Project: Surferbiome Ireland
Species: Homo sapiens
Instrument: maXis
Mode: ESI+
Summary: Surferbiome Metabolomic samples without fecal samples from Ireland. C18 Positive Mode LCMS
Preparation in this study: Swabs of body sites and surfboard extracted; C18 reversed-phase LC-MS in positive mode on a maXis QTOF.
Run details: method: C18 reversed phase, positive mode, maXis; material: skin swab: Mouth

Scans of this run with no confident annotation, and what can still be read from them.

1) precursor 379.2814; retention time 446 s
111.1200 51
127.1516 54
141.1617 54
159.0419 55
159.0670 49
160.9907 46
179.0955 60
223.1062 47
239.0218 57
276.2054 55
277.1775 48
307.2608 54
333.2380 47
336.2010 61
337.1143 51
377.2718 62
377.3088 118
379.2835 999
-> Ion formula C21H40NaO4+; adduct and structure open. Another ion of the same compound would help confirm this.

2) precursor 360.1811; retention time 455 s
82.0262 30
105.0334 150 C7H5O+
106.0354 26
125.1336 34
133.0236 30
161.0843 26
163.0757 999 C10H11O2+
164.0786 118
216.1748 30
277.7640 29
293.0357 34
324.1497 28
325.2099 32
341.2879 27
343.1749 27
343.3401 27
357.6523 28
358.3029 29
-> Ion formula C20H26NO5+; adduct and structure open. This scan alone may not settle the call. (p = 0.95)

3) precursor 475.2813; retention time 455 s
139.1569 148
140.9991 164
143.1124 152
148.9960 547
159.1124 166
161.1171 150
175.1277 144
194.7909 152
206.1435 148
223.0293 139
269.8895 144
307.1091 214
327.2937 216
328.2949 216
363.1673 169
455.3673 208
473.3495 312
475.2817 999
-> No annotation.
